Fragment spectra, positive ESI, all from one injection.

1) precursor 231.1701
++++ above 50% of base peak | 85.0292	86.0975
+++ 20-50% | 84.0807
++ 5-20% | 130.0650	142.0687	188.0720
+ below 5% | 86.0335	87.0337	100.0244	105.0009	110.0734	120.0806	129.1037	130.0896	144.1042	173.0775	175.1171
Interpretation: Best ion formula, uncertain: C11H23N2O3+. The call may need more than this one scan. (p = 0.83). It comes off at 117 s.
Fragment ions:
- 84.0807 C5H10N+
- 85.0292 C4H5O2+
- 86.0975 C5H12N+

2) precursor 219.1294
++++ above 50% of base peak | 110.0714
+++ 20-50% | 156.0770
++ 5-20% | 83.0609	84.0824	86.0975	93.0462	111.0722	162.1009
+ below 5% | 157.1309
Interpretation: By mass alone: 83.0609 C4H7N2+. It comes off at 119 s.

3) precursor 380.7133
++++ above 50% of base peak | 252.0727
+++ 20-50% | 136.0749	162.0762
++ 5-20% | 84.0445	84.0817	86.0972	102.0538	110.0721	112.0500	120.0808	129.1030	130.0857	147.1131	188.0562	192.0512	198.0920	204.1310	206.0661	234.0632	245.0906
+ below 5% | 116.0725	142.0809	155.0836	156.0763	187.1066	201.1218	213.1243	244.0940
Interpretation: By mass alone: 162.0762 C6H12NO4+, 147.1131 C6H15N2O2+, 86.0972 C5H12N+, 84.0445 C4H6NO+. It comes off at 120 s.

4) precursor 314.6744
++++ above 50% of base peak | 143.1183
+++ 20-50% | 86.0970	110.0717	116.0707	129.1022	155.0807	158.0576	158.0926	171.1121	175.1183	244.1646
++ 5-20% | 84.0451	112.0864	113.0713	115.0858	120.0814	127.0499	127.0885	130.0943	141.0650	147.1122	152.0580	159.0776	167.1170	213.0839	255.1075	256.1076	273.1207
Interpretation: By mass alone: 113.0713 C5H9N2O+, 110.0717 C5H8N3+, 86.0970 C5H12N+, 84.0451 C4H6NO+. Often a marker: 110.0717 (histidine immonium), 86.0970 (leucine or isoleucine immonium); isomers are possible. It comes off at 122 s.

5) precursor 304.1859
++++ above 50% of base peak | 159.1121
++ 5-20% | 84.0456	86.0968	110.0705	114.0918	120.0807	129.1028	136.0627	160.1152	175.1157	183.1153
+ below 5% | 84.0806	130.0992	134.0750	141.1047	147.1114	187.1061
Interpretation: Ion C13H26N3O5+, likely [M+H]+ of C13H25N3O5; structure open. This scan alone may not settle the call. (p = 0.78). It comes off at 132 s.
Fragment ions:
- 84.0806 C5H10N+
- 86.0968 C5H12N+
- 110.0705 C5H8N3+
- 114.0918 C6H12NO+
- 136.0627 C7H8N2O+•
- 159.1121 C7H15N2O2+
Chance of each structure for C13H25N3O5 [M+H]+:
- Thr-Ile-Ala, CCC(C)C(NC(=O)C(N)C(C)O)C(=O)NC(C)C(=O)O 0.11
- Thr-Leu-Ala, CC(C)CC(NC(=O)C(N)C(C)O)C(=O)NC(C)C(=O)O 0.06
- none of these 0.83

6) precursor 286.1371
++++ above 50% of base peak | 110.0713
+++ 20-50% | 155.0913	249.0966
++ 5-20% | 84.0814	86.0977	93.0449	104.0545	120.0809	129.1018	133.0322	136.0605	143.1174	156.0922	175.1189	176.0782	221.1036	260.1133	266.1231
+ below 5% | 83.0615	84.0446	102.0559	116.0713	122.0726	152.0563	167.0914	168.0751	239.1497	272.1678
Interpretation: By mass alone: 110.0713 C5H8N3+, 93.0449 C5H5N2+, 84.0814 C5H10N+. Often a marker: 110.0713 (histidine immonium); isomers are possible. It comes off at 141 s.

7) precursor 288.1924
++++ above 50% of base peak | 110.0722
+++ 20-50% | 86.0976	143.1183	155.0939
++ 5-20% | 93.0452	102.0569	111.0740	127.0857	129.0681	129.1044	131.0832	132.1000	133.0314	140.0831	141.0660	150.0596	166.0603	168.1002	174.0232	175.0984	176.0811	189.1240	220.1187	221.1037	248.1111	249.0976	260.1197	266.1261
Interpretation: By mass alone: 143.1183 C7H15N2O+, 141.0660 C6H9N2O2+. It comes off at 155 s.

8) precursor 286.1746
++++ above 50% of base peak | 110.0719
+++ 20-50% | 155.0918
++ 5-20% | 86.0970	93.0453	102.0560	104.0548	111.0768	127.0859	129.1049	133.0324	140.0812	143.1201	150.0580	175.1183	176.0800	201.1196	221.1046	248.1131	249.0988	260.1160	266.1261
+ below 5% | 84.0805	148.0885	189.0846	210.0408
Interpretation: By mass alone: 86.0970 C5H12N+. It comes off at 160 s.

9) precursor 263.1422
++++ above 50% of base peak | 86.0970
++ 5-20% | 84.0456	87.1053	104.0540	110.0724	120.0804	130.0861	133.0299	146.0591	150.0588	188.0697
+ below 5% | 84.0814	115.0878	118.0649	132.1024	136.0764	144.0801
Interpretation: Best ion formula, uncertain: C11H23N2O3S+. The call may need more than this one scan. (p = 0.77). It comes off at 163 s.
Fragment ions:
- 84.0814 C5H10N+
- 86.0970 C5H12N+
- 118.0649 C8H8N+
- 130.0861 C6H12NO2+
- 136.0764 C8H10NO+
- 144.0801 C10H10N+
- 150.0588 C5H12NO2S+
Chance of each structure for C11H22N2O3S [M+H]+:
- Leu-met, CSCCC(NC(=O)C(N)CC(C)C)C(=O)O 0.12
- H-Ile-Met-OH, CCC(C)C(N)C(=O)NC(CCSC)C(=O)O 0.04
- none of these 0.84

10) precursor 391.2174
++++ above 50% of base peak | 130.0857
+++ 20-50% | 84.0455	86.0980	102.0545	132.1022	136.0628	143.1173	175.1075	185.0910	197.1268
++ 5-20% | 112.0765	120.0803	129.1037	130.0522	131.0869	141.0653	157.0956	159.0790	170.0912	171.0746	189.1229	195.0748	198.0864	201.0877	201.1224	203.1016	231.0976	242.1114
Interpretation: Best ion formula, uncertain: C16H31N4O7+. (p = 0.66). It comes off at 171 s.
Fragment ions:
- 84.0455 C4H6NO+
- 102.0545 C4H8NO2+
- 112.0765 C6H10NO+
- 130.0522 C8H6N2+•
- 130.0857 C6H12NO2+
- 132.1022 C6H14NO2+
- 136.0628 C7H8N2O+•
- 141.0653 C6H9N2O2+
- 143.1173 C7H15N2O+
- 159.0790 C9H9N3+•
- 175.1075 C7H15N2O3+
- 189.1229 C8H17N2O3+
- 201.0877 C8H13N2O4+
- 231.0976 C9H15N2O5+
Chance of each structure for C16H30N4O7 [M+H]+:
- CC(C)CC(NC(=O)CNC(=O)C(NC(=O)C(N)C(C)O)C(C)O)C(=O)O (in silico) 0.08
- CCC(C)C(NC(=O)CNC(=O)C(NC(=O)C(N)C(C)O)C(C)O)C(=O)O (in silico) 0.05
- none of these 0.87

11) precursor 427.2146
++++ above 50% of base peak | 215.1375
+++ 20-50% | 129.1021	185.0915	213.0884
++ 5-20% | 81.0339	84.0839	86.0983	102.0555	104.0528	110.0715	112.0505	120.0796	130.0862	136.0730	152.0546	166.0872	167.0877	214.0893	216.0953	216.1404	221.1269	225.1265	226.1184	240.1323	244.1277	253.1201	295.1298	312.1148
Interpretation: By mass alone: 130.0862 C6H12NO2+, 112.0505 C4H6N3O+, 110.0715 C5H8N3+, 102.0555 C4H8NO2+, 81.0339 C5H5O+. Often a marker: 110.0715 (histidine immonium); isomers are possible. It comes off at 173 s.

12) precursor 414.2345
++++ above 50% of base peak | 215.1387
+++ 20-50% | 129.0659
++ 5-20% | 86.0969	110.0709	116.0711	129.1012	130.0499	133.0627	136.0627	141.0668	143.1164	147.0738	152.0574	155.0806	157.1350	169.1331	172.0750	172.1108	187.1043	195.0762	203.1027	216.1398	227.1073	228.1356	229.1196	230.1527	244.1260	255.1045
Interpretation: Ion C18H32N5O6+, likely [M+H]+ of C18H31N5O6; structure open. (p = 0.76). It comes off at 174 s.
Fragment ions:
- 86.0969 C5H12N+
- 110.0709 C5H8N3+
- 116.0711 C5H10NO2+
- 129.0659 C5H9N2O2+
- 130.0499 C5H8NO3+
- 136.0627 C5H6N5+
- 141.0668 C6H9N2O2+
- 152.0574 C5H6N5O+
- 155.0806 C5H9N5O+•
- 169.1331 C9H17N2O+
- 195.0762 C9H11N2O3+
- 203.1027 C8H15N2O4+
- 215.1387 C10H19N2O3+
- 227.1073 C15H15O2+
- 244.1260 C5H18N5O6+
Chance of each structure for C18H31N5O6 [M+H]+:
- CC(NC(=O)C(N)CCC(N)=O)C(=O)N1CCCC1C(=O)NC(C(=O)O)C(C)C (in silico) 0.08
- CC(N)C(=O)NC(CCC(N)=O)C(=O)N1CCCC1C(=O)NC(C(=O)O)C(C)C (in silico) 0.06
- none of these 0.86

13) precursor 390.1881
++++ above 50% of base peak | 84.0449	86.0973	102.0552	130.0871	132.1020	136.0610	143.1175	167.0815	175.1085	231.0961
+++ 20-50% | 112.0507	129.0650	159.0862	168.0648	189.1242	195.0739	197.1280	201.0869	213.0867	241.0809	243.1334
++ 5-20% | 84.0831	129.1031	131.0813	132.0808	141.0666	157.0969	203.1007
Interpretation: By mass alone: 167.0815 C8H11N2O2+, 141.0666 C6H9N2O2+, 132.1020 C6H14NO2+, 132.0808 C9H10N+, 131.0813 C5H11N2O2+, 130.0871 C6H12NO2+, 112.0507 C4H6N3O+, 102.0552 C4H8NO2+, 84.0449 C4H6NO+. Often a marker: 84.0449 (glutamate or glutamine fragment); isomers are possible. It comes off at 178 s.

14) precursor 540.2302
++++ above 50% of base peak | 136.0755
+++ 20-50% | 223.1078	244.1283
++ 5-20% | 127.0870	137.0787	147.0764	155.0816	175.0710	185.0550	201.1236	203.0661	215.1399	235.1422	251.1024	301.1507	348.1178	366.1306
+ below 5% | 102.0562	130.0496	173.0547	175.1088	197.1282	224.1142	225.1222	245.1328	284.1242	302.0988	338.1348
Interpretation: By mass alone: 155.0816 C7H11N2O2+, 147.0764 C5H11N2O3+, 127.0870 C6H11N2O+. It comes off at 183 s.

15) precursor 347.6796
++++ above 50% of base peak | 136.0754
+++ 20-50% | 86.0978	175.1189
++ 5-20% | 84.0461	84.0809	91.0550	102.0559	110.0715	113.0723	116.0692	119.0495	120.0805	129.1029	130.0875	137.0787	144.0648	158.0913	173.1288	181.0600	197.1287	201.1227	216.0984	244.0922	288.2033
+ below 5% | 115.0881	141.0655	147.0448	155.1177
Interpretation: By mass alone: 110.0715 C5H8N3+, 91.0550 C7H7+, 84.0809 C5H10N+. Often a marker: 91.0550 (benzyl or tropylium); isomers are possible. It comes off at 187 s.

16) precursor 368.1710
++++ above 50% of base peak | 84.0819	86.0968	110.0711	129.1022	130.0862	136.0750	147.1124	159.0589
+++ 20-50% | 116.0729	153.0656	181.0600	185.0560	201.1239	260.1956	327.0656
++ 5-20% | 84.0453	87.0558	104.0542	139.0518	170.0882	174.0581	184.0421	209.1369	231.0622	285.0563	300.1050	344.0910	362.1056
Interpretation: By mass alone: 147.1124 C6H15N2O2+, 130.0862 C6H12NO2+, 110.0711 C5H8N3+, 87.0558 C3H7N2O+, 86.0968 C5H12N+. Often a marker: 110.0711 (histidine immonium), 86.0968 (leucine or isoleucine immonium); isomers are possible. It comes off at 189 s.

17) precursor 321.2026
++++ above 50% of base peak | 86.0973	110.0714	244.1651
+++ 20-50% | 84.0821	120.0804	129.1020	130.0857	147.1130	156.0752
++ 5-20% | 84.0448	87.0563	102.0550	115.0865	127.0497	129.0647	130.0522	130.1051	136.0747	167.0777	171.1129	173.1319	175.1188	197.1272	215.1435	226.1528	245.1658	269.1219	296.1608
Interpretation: By mass alone: 171.1129 C8H15N2O2+, 147.1130 C6H15N2O2+, 115.0865 C5H11N2O+, 110.0714 C5H8N3+, 102.0550 C4H8NO2+, 84.0448 C4H6NO+. Often a marker: 110.0714 (histidine immonium), 84.0448 (glutamate or glutamine fragment); isomers are possible. It comes off at 193 s.

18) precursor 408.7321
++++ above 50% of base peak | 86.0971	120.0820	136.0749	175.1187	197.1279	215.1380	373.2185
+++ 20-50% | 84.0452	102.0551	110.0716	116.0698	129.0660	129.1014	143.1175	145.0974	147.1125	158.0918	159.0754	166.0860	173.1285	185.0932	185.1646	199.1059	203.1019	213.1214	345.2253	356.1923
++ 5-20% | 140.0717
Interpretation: By mass alone: 173.1285 C8H17N2O2+, 147.1125 C6H15N2O2+, 145.0974 C6H13N2O2+, 129.0660 C5H9N2O2+, 110.0716 C5H8N3+, 102.0551 C4H8NO2+, 86.0971 C5H12N+. Often a marker: 110.0716 (histidine immonium), 86.0971 (leucine or isoleucine immonium); isomers are possible. It comes off at 196 s.

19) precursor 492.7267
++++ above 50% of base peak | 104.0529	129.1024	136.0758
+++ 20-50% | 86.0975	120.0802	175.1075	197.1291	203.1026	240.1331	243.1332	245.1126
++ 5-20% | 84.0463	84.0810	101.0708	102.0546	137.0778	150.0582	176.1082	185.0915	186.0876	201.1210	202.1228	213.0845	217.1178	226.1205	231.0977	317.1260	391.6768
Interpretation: By mass alone: 136.0758 C8H10NO+, 102.0546 C4H8NO2+, 101.0708 C4H9N2O+, 84.0810 C5H10N+. Often a marker: 136.0758 (tyrosine immonium), 84.0810 (lysine or pipecolate immonium); isomers are possible. It comes off at 199 s.

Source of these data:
Sample origin: Kyphosus cinerascens
MS platform: maXis
Study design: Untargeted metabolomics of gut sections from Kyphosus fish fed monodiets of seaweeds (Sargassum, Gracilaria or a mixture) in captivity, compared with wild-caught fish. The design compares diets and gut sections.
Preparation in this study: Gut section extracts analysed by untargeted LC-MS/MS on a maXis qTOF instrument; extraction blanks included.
Sample: setting: wild-caught; material: pyloric caeca; treatment: wild diet
Study: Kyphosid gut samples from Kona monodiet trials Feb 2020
